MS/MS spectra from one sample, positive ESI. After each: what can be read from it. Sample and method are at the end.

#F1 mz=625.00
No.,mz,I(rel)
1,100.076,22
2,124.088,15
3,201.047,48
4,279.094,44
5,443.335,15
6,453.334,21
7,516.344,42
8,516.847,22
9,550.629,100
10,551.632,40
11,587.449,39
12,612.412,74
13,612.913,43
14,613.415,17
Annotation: Reads as siloxane background ion. A better scan would help confirm this. (p = 0.93). tR 752 s.

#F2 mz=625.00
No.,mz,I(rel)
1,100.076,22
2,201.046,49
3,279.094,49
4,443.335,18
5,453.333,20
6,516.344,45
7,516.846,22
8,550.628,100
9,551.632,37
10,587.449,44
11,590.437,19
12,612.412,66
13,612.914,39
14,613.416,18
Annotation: Reads as siloxane background ion. A better scan would help confirm this. (p = 0.93). tR 752 s.

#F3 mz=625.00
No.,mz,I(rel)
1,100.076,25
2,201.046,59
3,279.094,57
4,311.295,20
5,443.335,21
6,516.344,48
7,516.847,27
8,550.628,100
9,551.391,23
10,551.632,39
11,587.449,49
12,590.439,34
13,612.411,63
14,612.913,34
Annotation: Reads as siloxane background ion. A better scan would help confirm this. (p = 0.93). tR 752 s.

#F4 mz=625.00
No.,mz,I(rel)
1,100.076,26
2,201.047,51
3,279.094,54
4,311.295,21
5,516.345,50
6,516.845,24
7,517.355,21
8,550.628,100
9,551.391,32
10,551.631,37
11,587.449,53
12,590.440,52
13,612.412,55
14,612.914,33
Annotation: Reads as siloxane background ion. A better scan would help confirm this. (p = 0.93). tR 753 s.

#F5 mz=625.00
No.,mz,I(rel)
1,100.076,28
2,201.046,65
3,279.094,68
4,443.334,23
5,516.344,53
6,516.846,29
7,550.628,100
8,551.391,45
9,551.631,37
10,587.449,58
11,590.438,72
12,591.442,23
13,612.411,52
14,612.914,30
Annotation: Reads as siloxane background ion. A better scan would help confirm this. (p = 0.93). tR 753 s.

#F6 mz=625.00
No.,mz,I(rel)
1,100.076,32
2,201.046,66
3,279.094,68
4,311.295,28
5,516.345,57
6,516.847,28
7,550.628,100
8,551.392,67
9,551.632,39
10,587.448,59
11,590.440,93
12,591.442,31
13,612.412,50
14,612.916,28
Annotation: Reads as siloxane background ion. A better scan would help confirm this. (p = 0.93). tR 753 s.

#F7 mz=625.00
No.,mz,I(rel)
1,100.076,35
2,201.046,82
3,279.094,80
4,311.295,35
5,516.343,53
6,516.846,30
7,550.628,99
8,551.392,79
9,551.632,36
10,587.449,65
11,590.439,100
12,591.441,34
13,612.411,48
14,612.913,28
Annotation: Reads as siloxane background ion. A better scan would help confirm this. (p = 0.93). tR 753 s.

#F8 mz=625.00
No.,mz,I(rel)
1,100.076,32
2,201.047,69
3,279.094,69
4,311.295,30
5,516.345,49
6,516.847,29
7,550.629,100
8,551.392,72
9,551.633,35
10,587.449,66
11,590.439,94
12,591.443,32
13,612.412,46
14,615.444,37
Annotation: Reads as siloxane background ion. A better scan would help confirm this. (p = 0.93). tR 754 s.

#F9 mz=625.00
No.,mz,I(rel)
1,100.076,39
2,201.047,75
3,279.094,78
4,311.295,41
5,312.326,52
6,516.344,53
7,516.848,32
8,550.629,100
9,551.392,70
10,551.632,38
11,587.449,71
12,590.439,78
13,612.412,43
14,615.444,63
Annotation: Reads as siloxane background ion. A better scan would help confirm this. (p = 0.93). tR 754 s.

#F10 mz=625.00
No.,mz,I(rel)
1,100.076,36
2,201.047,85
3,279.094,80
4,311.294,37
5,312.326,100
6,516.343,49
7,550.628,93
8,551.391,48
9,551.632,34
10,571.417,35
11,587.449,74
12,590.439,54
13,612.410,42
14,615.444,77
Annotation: Reads as siloxane background ion. A better scan would help confirm this. (p = 0.93). tR 754 s.

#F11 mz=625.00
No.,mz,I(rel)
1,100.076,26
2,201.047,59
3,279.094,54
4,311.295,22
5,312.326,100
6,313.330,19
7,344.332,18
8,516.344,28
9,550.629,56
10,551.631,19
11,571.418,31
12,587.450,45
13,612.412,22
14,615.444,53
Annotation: Reads as siloxane background ion. A better scan would help confirm this. (p = 0.93). tR 754 s.

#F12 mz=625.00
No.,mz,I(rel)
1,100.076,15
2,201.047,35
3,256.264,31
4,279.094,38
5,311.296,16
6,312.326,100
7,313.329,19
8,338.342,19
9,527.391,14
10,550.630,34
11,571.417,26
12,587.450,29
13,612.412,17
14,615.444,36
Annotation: Reads as siloxane background ion. A better scan would help confirm this. (p = 0.93). tR 755 s.

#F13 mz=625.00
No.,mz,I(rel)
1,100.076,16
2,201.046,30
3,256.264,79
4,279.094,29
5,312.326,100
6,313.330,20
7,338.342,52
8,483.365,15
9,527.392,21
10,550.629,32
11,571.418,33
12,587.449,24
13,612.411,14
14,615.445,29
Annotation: Reads as siloxane background ion. A better scan would help confirm this. (p = 0.93). tR 755 s.

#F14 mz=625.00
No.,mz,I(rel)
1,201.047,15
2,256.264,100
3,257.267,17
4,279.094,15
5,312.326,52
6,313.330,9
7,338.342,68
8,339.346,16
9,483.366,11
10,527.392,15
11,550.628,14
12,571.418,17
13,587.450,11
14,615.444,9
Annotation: Reads as siloxane background ion. A better scan would help confirm this. (p = 0.93). tR 755 s.

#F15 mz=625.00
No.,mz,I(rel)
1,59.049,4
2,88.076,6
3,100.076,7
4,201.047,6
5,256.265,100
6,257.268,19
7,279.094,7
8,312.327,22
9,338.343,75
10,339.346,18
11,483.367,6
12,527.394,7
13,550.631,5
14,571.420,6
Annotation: Reads as siloxane background ion. A better scan would help confirm this. (p = 0.93). tR 755 s.

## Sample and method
Source given for the study: cover crops
Setting: hydroponic
Material: root exudate
Method: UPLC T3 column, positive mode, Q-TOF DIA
Dataset: CoverCrop RootExudates LCMS/MS DIA
Accession: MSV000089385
